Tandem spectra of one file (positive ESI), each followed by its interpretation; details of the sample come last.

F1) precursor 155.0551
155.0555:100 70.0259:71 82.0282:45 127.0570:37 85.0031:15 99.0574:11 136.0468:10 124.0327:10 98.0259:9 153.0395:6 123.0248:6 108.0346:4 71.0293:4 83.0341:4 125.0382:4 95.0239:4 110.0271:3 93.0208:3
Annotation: Small ions: 95.0239 C4H3N2O+, 82.0282 C4H4NO+. Elutes at 23 s.

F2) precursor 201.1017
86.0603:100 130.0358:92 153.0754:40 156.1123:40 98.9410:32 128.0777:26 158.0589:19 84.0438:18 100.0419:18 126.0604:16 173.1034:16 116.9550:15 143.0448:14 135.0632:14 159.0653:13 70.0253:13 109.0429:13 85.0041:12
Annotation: Small ions: 86.0603 C4H8NO+. Elutes at 35 s.

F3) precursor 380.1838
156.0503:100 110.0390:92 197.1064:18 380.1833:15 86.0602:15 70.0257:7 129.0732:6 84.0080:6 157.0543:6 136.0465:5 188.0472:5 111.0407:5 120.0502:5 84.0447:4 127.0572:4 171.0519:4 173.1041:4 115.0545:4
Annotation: Small ions: 86.0602 C4H8NO+, 84.0080 C3H2NO2+. Elutes at 52 s.

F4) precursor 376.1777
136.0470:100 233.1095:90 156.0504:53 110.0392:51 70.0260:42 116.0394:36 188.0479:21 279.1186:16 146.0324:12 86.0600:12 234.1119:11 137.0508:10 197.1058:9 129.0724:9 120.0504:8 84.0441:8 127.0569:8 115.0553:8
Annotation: Small ions: 86.0600 C4H8NO+, 84.0441 C4H6NO+. Elutes at 52 s.

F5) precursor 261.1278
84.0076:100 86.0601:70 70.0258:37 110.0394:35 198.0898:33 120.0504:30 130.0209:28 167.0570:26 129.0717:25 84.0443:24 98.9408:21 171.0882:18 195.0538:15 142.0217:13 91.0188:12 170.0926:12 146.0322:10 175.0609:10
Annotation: Small ions: 86.0601 C4H8NO+, 84.0443 C4H6NO+, 84.0076 C3H2NO2+. Elutes at 59 s.

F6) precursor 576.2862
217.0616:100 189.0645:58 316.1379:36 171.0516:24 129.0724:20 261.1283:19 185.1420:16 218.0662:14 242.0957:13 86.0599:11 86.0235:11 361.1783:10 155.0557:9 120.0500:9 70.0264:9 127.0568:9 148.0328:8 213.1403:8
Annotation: Small ions: 86.0599 C4H8NO+, 86.0235 C3H4NO2+. Elutes at 122 s.

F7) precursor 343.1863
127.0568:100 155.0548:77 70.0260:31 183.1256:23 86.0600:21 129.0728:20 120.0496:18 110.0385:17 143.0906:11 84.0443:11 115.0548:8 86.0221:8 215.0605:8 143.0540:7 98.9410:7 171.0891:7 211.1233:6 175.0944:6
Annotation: Small ions: 86.0600 C4H8NO+, 84.0443 C4H6NO+. Elutes at 125 s.

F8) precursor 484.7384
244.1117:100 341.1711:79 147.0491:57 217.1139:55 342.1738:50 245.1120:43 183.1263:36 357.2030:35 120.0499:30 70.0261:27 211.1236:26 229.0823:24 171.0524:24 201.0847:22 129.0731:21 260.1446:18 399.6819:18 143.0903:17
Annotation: No confident match or formula. Elutes at 133 s.

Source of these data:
Sample origin: Micrococcus sp.
MS platform: impact HD
Run details: medium: TSB; setting: human skin isolate; extract: SPE HLB, 100% MeOH elution; material: culture extract of skin isolate
Dataset: Human Skin Microbiome Isolates
Accession: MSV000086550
